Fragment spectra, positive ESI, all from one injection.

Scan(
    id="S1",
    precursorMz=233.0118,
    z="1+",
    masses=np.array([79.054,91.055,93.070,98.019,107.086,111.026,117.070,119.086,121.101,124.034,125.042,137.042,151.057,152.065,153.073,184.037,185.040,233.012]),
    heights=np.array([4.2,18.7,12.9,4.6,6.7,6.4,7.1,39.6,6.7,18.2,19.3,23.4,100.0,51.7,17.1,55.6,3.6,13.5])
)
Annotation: By mass alone: 93.070 C7H9+, 91.055 C7H7+. Eluted at 21.3 min.

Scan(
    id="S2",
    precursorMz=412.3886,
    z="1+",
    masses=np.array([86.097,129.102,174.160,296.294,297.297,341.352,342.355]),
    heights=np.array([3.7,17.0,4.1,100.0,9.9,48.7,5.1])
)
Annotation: Tentative composition C24H50N3O2+. Eluted at 21.3 min.

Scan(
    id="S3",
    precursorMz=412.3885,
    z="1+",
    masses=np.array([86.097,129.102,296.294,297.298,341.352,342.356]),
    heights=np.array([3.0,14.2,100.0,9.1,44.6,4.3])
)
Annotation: Tentative composition C24H50N3O2+. Eluted at 21.5 min.

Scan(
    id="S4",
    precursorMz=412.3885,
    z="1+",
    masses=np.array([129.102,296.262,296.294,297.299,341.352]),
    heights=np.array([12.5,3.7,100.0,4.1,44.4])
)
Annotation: Tentative composition C24H50N3O2+. Eluted at 21.4 min.

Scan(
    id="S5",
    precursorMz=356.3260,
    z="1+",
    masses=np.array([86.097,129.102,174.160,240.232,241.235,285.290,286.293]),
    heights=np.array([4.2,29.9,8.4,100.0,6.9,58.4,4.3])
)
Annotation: Tentative composition C20H42N3O2+. Eluted at 21.5 min.
Peak assignments: 240.232: C15H30NO+; 174.160: C8H20N3O+; 129.102: C6H13N2O+; 86.097: C5H12N+

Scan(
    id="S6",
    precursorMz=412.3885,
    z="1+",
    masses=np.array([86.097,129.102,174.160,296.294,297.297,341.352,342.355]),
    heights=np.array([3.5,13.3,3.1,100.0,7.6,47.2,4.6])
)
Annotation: Tentative composition C24H50N3O2+. Eluted at 21.4 min.

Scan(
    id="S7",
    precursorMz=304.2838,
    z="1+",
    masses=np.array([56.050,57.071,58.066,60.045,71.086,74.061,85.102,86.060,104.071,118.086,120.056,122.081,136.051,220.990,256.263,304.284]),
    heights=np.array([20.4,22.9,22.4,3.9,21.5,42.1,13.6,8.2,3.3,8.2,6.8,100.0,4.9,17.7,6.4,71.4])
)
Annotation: Tentatively N,N-bis(2-hydroxyethyl)tridecan-1-amine oxide, CCCCCCCCCCCCC[N+]([O-])(CCO)CCO or a related isomer (C17H37NO3, [M+H]+). Eluted at 21.5 min.
Possible structures for C17H37NO3 [M+H]+ (probability): N,N-bis(2-hydroxyethyl)tridecan-1-amine oxide, CCCCCCCCCCCCC[N+]([O-])(CCO)CCO (0.38); CCCCCCCCCCCC(C)[N+]([O-])(CCO)CCO (in silico) (0.03); not listed (0.59)
Peak assignments: 304.284: C17H38NO3+ (precursor); 122.081: C4H12NO3+; 118.086: C5H12NO2+; 86.060: C4H8NO+; 85.102: C6H13+; 74.061: C3H8NO+; 71.086: C5H11+; 58.066: C3H8N+; 57.071: C4H9+; 56.050: C3H6N+

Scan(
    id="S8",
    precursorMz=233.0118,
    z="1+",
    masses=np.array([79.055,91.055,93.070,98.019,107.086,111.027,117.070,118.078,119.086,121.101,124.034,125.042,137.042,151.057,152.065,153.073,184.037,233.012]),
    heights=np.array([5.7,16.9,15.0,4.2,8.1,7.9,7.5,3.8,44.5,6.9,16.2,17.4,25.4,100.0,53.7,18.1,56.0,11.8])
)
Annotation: By mass alone: 93.070 C7H9+, 91.055 C7H7+, 79.055 C6H7+. Eluted at 21.3 min.

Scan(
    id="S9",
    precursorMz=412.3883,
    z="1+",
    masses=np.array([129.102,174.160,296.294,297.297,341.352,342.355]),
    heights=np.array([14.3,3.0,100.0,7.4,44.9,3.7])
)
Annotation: Tentative composition C24H50N3O2+. Eluted at 21.5 min.

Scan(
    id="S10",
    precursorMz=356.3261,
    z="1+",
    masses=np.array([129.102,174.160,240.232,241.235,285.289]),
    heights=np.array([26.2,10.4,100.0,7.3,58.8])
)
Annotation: Tentative composition C20H42N3O2+. Eluted at 21.4 min.

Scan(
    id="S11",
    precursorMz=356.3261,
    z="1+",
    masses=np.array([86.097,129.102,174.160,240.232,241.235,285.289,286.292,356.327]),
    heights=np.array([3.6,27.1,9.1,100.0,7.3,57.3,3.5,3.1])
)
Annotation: Tentative composition C20H42N3O2+. Eluted at 21.4 min.

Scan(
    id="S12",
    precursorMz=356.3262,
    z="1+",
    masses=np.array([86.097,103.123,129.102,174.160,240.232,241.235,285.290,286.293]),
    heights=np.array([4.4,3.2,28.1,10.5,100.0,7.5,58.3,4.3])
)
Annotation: Tentative composition C20H42N3O2+. Eluted at 21.3 min.

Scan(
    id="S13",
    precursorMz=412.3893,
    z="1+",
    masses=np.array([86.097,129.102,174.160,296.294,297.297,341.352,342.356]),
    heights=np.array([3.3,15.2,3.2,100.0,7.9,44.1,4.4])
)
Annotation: Tentative composition C24H50N3O2+. Eluted at 21.5 min.

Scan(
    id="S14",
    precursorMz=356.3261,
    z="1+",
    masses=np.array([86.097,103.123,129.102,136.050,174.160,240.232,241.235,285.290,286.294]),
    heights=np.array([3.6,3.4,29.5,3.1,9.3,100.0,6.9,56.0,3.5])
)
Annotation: Tentative composition C20H42N3O2+. Eluted at 21.5 min.
Peak assignments: 240.232: C15H30NO+; 174.160: C8H20N3O+; 129.102: C6H13N2O+

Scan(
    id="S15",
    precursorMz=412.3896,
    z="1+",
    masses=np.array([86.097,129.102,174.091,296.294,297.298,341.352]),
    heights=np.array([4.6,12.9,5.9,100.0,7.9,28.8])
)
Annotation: Tentative composition C24H50N3O2+. Eluted at 21.4 min.

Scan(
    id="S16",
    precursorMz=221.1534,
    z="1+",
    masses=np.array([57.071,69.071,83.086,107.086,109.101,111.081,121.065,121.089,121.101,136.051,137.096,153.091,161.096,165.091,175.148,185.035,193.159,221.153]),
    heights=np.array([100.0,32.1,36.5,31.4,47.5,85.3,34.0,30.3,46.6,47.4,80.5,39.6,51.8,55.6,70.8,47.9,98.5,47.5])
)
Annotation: The ion at 111.081 would be the monomer if this is a proton-bound dimer. Precursor loses CO to 193.159, CH2O2 to 175.148, C4H8 to 165.091, C5H8 to 153.091. By mass alone: 137.096 C9H13O+, 121.101 C9H13+, 121.065 C8H9O+, 111.081 C7H11O+, 109.101 C8H13+, 107.086 C8H11+, 83.086 C6H11+, 69.071 C5H9+. Eluted at 21.4 min.

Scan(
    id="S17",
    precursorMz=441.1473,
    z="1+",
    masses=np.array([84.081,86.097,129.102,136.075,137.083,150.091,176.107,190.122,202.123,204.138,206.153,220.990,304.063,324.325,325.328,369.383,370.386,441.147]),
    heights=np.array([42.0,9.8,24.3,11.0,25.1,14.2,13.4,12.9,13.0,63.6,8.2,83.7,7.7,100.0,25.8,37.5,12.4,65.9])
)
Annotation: By mass alone: 129.102 C6H13N2O+, 86.097 C5H12N+, 84.081 C5H10N+. Eluted at 21.5 min.

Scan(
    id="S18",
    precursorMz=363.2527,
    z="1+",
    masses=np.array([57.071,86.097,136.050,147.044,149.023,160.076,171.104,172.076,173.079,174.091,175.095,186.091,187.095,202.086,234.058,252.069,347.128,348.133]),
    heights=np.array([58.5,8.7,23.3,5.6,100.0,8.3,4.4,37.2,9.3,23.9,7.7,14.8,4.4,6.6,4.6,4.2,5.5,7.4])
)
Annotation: Tentative composition C22H35O4+. The call may need more than this one scan. Eluted at 21.4 min.
Possible structures for C22H34O4 [M+H]+ (probability): Diisoheptyl phthalate, CC(C)CCCCOC(=O)c1ccccc1C(=O)OCCCCC(C)C (0.16); Diheptyl phthalate, CCCCCCCOC(=O)c1ccccc1C(=O)OCCCCCCC (0.08); not listed (0.76)
Peak assignments: 149.023: C8H5O3+; 147.044: C9H7O2+; 57.071: C4H9+

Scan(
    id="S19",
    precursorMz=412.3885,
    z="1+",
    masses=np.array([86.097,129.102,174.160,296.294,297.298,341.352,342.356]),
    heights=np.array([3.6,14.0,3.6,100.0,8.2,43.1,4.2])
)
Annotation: Tentative composition C24H50N3O2+. Eluted at 21.5 min.

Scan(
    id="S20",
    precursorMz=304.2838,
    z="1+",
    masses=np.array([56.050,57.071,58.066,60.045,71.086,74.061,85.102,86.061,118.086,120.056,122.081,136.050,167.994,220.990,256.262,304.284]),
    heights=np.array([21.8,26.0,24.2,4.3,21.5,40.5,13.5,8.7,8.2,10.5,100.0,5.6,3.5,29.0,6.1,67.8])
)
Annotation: Tentatively N,N-bis(2-hydroxyethyl)tridecan-1-amine oxide, CCCCCCCCCCCCC[N+]([O-])(CCO)CCO or a related isomer (C17H37NO3, [M+H]+). Eluted at 21.5 min.
Possible structures for C17H37NO3 [M+H]+ (probability): N,N-bis(2-hydroxyethyl)tridecan-1-amine oxide, CCCCCCCCCCCCC[N+]([O-])(CCO)CCO (0.38); CCCCCCCCCCCC(C)[N+]([O-])(CCO)CCO (in silico) (0.03); not listed (0.59)
Peak assignments: 304.284: C17H38NO3+ (precursor); 122.081: C4H12NO3+; 118.086: C5H12NO2+; 86.061: C4H8NO+; 85.102: C6H13+; 74.061: C3H8NO+; 71.086: C5H11+; 60.045: C2H6NO+; 58.066: C3H8N+; 57.071: C4H9+; 56.050: C3H6N+

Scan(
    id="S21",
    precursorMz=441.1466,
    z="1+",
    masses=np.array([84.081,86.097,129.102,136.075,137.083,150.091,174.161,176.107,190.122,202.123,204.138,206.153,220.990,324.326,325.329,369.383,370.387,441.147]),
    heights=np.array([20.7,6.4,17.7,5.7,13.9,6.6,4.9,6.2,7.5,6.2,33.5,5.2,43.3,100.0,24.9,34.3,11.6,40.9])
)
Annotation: By mass alone: 129.102 C6H13N2O+, 86.097 C5H12N+, 84.081 C5H10N+. Eluted at 21.5 min.

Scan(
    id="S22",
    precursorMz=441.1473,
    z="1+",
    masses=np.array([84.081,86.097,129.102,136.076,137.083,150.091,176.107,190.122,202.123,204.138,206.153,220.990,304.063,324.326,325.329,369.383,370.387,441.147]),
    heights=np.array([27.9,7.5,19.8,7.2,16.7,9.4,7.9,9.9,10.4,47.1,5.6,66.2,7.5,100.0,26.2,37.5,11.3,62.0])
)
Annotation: By mass alone: 136.076 C8H10NO+, 129.102 C6H13N2O+, 86.097 C5H12N+, 84.081 C5H10N+. Eluted at 21.5 min.

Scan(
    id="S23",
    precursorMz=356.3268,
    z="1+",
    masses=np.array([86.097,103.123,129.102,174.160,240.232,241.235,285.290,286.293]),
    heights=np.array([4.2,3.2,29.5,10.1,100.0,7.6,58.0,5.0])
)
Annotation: Tentative composition C20H42N3O2+. Eluted at 21.5 min.

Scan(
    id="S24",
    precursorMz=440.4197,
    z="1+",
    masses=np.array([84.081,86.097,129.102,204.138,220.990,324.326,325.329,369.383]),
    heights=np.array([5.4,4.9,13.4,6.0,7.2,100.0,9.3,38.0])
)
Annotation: By mass alone: 129.102 C6H13N2O+, 84.081 C5H10N+. Eluted at 21.4 min.

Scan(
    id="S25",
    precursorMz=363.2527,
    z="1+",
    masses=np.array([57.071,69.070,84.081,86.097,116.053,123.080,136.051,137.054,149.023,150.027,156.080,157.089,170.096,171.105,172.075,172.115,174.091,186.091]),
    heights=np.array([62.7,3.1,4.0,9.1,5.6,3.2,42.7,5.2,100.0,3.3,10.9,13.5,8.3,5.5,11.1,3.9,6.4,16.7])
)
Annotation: Tentative composition C22H35O4+. The call may need more than this one scan. Eluted at 21.4 min.
Possible structures for C22H34O4 [M+H]+ (probability): Diisoheptyl phthalate, CC(C)CCCCOC(=O)c1ccccc1C(=O)OCCCCC(C)C (0.16); Diheptyl phthalate, CCCCCCCOC(=O)c1ccccc1C(=O)OCCCCCCC (0.08); not listed (0.76)
Peak assignments: 149.023: C8H5O3+; 57.071: C4H9+

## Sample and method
Source given for the study: environmental samples
Method: carboxylic derivatization
Project: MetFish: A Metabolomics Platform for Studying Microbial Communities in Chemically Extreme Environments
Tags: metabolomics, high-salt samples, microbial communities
